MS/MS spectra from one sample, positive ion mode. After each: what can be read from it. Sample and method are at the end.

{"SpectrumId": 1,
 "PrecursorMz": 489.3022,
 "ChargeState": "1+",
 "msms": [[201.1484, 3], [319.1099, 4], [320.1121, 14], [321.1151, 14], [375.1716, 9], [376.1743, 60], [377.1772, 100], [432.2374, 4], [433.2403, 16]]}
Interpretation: Ion formula probably C29H44O4P+. The selected precursor is its M+2 isotope peak. Retention 14.5 min.

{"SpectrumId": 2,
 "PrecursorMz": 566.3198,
 "msms": [[104.1070, 3], [146.9815, 60, "C2H5NaO4P+"], [361.2729, 14, "C23H37O3+"], [383.2548, 28], [507.2475, 100, "C25H41NaO7P+"], [566.3207, 23, "precursor"]]}
Interpretation: Probably LPC 20:4, C28H50NO7P, as [M+Na]+. Confidence 0.89. Retention 14.7 min.

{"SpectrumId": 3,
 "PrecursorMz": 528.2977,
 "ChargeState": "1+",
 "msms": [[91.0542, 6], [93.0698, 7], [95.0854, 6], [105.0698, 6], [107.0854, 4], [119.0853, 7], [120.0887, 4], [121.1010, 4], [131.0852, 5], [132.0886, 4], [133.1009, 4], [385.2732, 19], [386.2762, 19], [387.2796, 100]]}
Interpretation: Precursor loses C2H8NO4P to 387.2796. By mass alone: 131.0852 C10H11+, 119.0853 C9H11+, 105.0698 C8H9+, 95.0854 C7H11+, 93.0698 C7H9+, 91.0542 C7H7+. Retention 14.8 min.

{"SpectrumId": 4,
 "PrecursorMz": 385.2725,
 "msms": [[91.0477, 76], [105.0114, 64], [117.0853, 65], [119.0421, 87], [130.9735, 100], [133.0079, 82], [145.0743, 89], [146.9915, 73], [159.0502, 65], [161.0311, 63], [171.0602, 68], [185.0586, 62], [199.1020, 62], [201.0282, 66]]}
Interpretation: Ion formula probably C25H37O3+. Some main peaks are unassigned, so the spectrum may be mixed. Retention 14.8 min.

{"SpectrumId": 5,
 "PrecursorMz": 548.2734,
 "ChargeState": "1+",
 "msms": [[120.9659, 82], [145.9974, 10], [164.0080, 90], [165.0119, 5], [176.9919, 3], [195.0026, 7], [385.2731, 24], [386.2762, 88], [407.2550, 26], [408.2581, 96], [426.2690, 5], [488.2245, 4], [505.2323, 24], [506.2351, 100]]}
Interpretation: The ion is C27H44NNaO7P+. Retention 14.9 min.

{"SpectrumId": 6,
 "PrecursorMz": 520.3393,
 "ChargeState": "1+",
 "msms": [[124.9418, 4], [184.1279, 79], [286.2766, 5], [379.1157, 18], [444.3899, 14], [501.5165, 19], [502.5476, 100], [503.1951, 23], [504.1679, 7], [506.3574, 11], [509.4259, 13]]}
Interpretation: Ion formula probably C26H51NO7P+. A better scan would help confirm this. Some main peaks are unassigned, so the spectrum may be mixed. Retention 15.0 min.

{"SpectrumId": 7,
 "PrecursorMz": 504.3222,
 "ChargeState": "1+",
 "msms": [[319.1079, 6, "C17H20O4P+"], [363.2806, 9], [375.1713, 100, "C21H28O4P+"], [431.2337, 65, "C25H36O4P+"], [487.2958, 17, "C29H44O4P+"]]}
Interpretation: Ion formula probably C29H47NO4P+. Confidence 0.59. Retention 15.2 min.
Chance of each structure for C29H43O4P [M+NH4]+: CC(C)(C)c1cc2c(c(C(C)(C)C)c1)OP(=O)(O)Oc1c(cc(C(C)(C)C)cc1C(C)(C)C)C2, p=0.47; something else, p=0.53

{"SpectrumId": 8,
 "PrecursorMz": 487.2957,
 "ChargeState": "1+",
 "msms": [[319.1092, 21, "C17H20O4P+"], [375.1716, 100, "C21H28O4P+"], [431.2342, 14, "C25H36O4P+"]]}
Interpretation: Tentatively CC(C)(C)c1cc2c(c(C(C)(C)C)c1)OP(=O)(O)Oc1c(cc(C(C)(C)C)cc1C(C)(C)C)C2 (C29H43O4P, [M+H]+). Likely class: Organic phosphoric acids and derivatives. Confidence 0.54. Retention 15.3 min.
Chance of each structure for C29H43O4P [M+H]+: CC(C)(C)c1cc2c(c(C(C)(C)C)c1)OP(=O)(O)Oc1c(cc(C(C)(C)C)cc1C(C)(C)C)C2, p=0.54; CC(C)(C)c1ccc2c(C(C)(C)C)c1Cc1c(C(C)(C)C)ccc(c1C(C)(C)C)OP(=O)(O)O2, p=0.04; COP1(=O)Oc2c(cc(C(C)(C)C)cc2C(C)(C)C)-c2cc(C(C)(C)C)cc(C(C)(C)C)c2O1, p=0.04; CC(C)(C)c1cc2c(c(C(C)(C)C)c1)Cc1c(cc(C(C)(C)C)cc1C(C)(C)C)OP(=O)(O)O2, p=0.04; something else, p=0.34

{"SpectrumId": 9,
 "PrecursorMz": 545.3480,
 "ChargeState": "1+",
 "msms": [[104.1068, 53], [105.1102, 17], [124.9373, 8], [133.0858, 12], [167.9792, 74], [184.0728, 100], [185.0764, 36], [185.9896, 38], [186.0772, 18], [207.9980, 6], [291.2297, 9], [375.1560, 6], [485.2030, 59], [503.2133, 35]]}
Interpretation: By mass alone: 133.0858 C6H13O3+, 104.1068 C5H14NO+. Retention 15.3 min.

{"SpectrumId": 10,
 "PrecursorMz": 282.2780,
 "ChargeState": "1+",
 "msms": [[95.0855, 11, "C7H11+"], [97.1011, 17, "C7H13+"], [100.0756, 7, "C5H10NO+"], [109.1011, 9, "C8H13+"], [111.1168, 11, "C8H15+"], [114.0912, 12, "C6H12NO+"], [121.1011, 9, "C9H13+"], [128.1068, 10, "C7H14NO+"], [135.1167, 13, "C10H15+"], [149.1323, 11, "C11H17+"], [163.1479, 8], [247.2418, 38, "C18H31+"], [265.2523, 33, "C18H33O+"], [282.2788, 100, "precursor"]]}
Interpretation: A weak lead: FA 18:1 amide, C18H35NO, [M+H]+. Confidence 0.51. Retention 15.3 min.

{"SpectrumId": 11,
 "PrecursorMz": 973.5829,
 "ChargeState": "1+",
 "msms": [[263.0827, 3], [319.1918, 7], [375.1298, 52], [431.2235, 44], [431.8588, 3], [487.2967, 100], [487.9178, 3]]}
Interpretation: C58H87O8P2+; most likely C29H43O4P as [2M+H]+. No structure assigned. Likely class: Organic phosphoric acids and derivatives. Another ion of the same compound would help confirm this. Confidence 0.75. Retention 15.5 min.

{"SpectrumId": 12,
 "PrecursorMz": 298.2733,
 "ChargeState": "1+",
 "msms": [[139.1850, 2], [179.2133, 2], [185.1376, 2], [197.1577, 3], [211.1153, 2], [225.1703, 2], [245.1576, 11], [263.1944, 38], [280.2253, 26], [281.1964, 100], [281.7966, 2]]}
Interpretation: Ion formula probably C18H36NO2+. A better scan would help confirm this. Some main peaks are unassigned, so the spectrum may be mixed. Retention 15.6 min.

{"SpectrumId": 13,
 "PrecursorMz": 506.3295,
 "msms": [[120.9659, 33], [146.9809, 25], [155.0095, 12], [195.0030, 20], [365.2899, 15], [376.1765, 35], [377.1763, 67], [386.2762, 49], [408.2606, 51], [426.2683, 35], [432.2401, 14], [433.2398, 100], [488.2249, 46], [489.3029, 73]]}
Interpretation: Precursor loses NH3 to 489.3029. Retention 15.7 min.

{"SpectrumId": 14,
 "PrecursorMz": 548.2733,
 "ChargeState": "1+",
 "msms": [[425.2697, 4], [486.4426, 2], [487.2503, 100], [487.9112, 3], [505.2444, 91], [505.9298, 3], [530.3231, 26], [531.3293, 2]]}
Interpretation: The ion is C27H44NNaO7P+. A better scan would help confirm this. Some main peaks are unassigned, so the spectrum may be mixed. Retention 15.8 min.

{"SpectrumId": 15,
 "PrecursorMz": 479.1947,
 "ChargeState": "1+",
 "msms": [[117.0098, 100], [127.0153, 93, "C2H8O4P+"], [147.0203, 47, "C5H8O3P+"], [159.0202, 9, "C6H8O3P+"], [165.0309, 16, "C5H10O4P+"], [179.0464, 36, "C6H12O4P+"], [195.0414, 9, "C6H12O5P+"], [209.0569, 16, "C7H14O5P+"], [211.0515, 16, "C10H12O3P+"], [227.0674, 10], [243.0177, 20, "C6H13O6P2+"], [273.0284, 45, "C7H15O7P2+"], [323.1767, 7, "C18H28O3P+"], [353.1871, 9, "C19H30O4P+"]]}
Interpretation: C21H37O8P2+; most likely C21H36O8P2 as [M+H]+. No structure assigned. Confidence 0.80. Retention 15.8 min.
Chance of each structure for C21H36O8P2 [M+H]+: COP(=O)(OC)OCC1(CO)COP(Oc2ccc(C(C)(C)C)cc2C(C)(C)C)OC1 (in silico), p=0.13; something else, p=0.87

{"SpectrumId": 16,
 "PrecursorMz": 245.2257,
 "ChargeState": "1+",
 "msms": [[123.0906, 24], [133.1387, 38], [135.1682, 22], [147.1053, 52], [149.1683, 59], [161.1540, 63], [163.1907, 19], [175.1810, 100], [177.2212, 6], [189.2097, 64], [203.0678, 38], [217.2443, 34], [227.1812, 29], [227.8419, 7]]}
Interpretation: The ion is C18H29+. A better scan would help confirm this. Some main peaks are unassigned, so the spectrum may be mixed. Retention 16.0 min.

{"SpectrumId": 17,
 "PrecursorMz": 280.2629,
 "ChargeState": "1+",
 "msms": [[95.0855, 21, "C7H11+"], [97.1011, 9, "C7H13+"], [109.1011, 20, "C8H13+"], [114.0912, 9, "C6H12NO+"], [123.1167, 13, "C9H15+"], [133.1010, 10, "C10H13+"], [147.1167, 10, "C11H15+"], [149.1323, 10, "C11H17+"], [161.1322, 9], [165.1635, 10, "C12H21+"], [179.1792, 9, "C13H23+"], [245.2260, 68, "C18H29+"], [263.2367, 80, "C18H31O+"], [280.2630, 100, "precursor"]]}
Interpretation: A weak lead: FA 18:2 amide, C18H33NO, [M+H]+. Confidence 0.64. Retention 16.2 min.

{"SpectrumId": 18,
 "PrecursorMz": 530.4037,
 "msms": [[103.0387, 100, "C4H7O3+"], [119.0851, 17, "C9H11+"], [121.0646, 24, "C8H9O+"], [133.0855, 72], [157.0491, 24, "C7H9O4+"], [165.0906, 40, "C10H13O2+"], [177.1116, 23], [203.1788, 27, "C15H23+"], [269.2253, 22, "C20H29+"], [291.2311, 46, "C19H31O2+"], [359.2053, 85, "C18H31O7+"], [389.2671, 95], [485.3459, 41, "C27H49O7+"], [530.4041, 60, "precursor"]]}
Interpretation: C29H56NO7+; most likely C29H52O7 as [M+NH4]+. No structure assigned. Confidence 0.71. Retention 16.3 min.
Chance of each structure for C29H52O7 [M+NH4]+: CCCCCCCCCc1ccc(OCCOCCOCCOCCOCCOCCOCC)cc1, p=0.07; CCCCCCCCCCCc1ccc(OCCOCCOCCOCCOCCOCCO)cc1 (in silico), p=0.03; CC(C)OCCOCCOCCOCCOCCOCCOc1ccc(C(C)(C)CC(C)(C)C)cc1 (in silico), p=0.03; something else, p=0.87

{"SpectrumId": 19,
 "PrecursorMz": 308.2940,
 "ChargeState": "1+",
 "msms": [[95.0854, 30, "C7H11+"], [97.1011, 18, "C7H13+"], [109.1010, 27, "C8H13+"], [121.1010, 16, "C9H13+"], [123.1165, 19, "C9H15+"], [128.1068, 12, "C7H14NO+"], [135.1165, 16, "C10H15+"], [137.1321, 12, "C10H17+"], [147.1165, 12, "C11H15+"], [161.1321, 13, "C12H17+"], [175.1479, 12], [273.2571, 74, "C20H33+"], [291.2676, 100, "C20H35O+"], [308.2940, 93, "precursor"]]}
Interpretation: Probably FA 20:2 amide, C20H37NO, as [M+H]+. Confidence 0.88. Retention 16.3 min.

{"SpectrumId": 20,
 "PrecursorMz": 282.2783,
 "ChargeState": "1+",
 "msms": [[95.0856, 10, "C7H11+"], [97.1012, 15, "C7H13+"], [100.0757, 6, "C5H10NO+"], [109.1011, 8, "C8H13+"], [111.1168, 11, "C8H15+"], [114.0913, 11, "C6H12NO+"], [121.1011, 8, "C9H13+"], [128.1069, 9, "C7H14NO+"], [135.1168, 12, "C10H15+"], [149.1324, 11, "C11H17+"], [163.1479, 8], [247.2419, 35, "C18H31+"], [265.2524, 31, "C18H33O+"], [282.2790, 100, "precursor"]]}
Interpretation: A weak lead: FA 18:1 amide, C18H35NO, [M+H]+. Confidence 0.53. Retention 16.4 min.

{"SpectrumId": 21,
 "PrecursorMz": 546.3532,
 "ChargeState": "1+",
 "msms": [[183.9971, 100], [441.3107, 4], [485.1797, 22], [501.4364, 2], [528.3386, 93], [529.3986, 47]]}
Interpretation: The ion is C28H53NO7P+. A better scan would help confirm this. Some main peaks are unassigned, so the spectrum may be mixed. Retention 16.6 min.

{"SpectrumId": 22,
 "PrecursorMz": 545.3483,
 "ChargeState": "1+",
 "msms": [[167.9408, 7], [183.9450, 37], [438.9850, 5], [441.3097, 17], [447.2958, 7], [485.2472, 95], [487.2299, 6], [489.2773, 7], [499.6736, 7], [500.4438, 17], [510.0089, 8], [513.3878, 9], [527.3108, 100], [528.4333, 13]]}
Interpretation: Ion formula probably C31H50N2O4P+. Another ion of the same compound would help confirm this. Retention 16.6 min.

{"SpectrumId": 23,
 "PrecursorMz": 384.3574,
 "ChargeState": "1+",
 "msms": [[165.1493, 8], [230.1154, 6], [254.2696, 5], [296.0627, 5], [299.2766, 3], [321.2146, 6], [324.1659, 16], [328.0941, 4], [331.4082, 5], [337.1589, 9], [339.2985, 100, "C20H39N2O2+"], [342.2463, 5], [366.3488, 53, "C22H44N3O+"], [367.3120, 30]]}
Interpretation: Ion formula probably C22H46N3O2+. Confidence 0.78. Retention 16.7 min.

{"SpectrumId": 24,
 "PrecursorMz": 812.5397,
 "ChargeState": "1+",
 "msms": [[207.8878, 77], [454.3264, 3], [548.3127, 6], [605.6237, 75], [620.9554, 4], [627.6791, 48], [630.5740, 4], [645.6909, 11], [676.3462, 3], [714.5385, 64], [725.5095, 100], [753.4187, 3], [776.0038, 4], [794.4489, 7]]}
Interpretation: Ion formula probably C42H80NNaO10P+. Another ion of the same compound would help confirm this. Some main peaks are unassigned, so the spectrum may be mixed. Retention 16.7 min.

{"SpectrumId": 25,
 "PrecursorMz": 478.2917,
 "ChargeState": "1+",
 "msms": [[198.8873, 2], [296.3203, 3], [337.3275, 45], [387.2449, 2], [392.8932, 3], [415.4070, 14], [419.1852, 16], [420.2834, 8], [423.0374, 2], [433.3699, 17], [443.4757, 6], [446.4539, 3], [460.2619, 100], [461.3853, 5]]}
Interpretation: The ion is C23H45NO7P+. A better scan would help confirm this. Retention 16.8 min.

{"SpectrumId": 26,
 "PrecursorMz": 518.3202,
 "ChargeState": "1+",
 "msms": [[104.1069, 3], [146.9816, 100, "C2H5NaO4P+"], [313.2732, 67, "C19H37O3+"], [335.2551, 3], [459.2472, 84, "C21H41NaO7P+"], [518.3212, 16, "precursor"]]}
Interpretation: A weak lead: LPC 16:0, C24H50NO7P, [M+Na]+. Confidence 0.64. Retention 16.8 min.

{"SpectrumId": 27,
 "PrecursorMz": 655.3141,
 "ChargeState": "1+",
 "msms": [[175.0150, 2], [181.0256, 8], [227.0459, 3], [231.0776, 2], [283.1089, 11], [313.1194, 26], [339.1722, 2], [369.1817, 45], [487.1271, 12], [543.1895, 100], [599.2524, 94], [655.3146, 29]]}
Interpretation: Precursor loses C4H8 to 599.2524. Formula candidates: C40H44N2NaO5+ (score 0.22, explains 100%). Retention 16.9 min.

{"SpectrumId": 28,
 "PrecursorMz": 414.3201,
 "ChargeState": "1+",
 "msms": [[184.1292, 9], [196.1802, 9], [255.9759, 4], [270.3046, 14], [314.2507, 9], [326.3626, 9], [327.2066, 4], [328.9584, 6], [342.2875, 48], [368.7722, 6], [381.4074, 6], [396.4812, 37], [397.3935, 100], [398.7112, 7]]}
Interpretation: Ion formula probably C23H44NO5+. A better scan would help confirm this. Some main peaks are unassigned, so the spectrum may be mixed. Retention 16.9 min.

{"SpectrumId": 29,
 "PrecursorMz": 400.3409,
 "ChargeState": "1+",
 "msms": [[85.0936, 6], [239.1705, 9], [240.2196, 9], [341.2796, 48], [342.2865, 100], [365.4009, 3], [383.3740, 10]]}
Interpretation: Ion formula probably C23H46NO4+. Some main peaks are unassigned, so the spectrum may be mixed. Retention 17.0 min.

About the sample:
Organism: Mus musculus
MS platform: LTQ Orbitrap Velos
Study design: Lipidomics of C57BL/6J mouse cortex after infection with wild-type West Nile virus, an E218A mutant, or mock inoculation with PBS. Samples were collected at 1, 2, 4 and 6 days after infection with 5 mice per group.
Treatment: wild-type West Nile virus
Strain: C57BL/6J
Extract: MPLEx chloroform/methanol, lipid phase
Material: brain cortex
Method: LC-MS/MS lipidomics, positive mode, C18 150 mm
Time: 2 days
Project: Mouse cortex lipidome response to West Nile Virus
Keywords: omics, lipidomics, WNV
MassIVE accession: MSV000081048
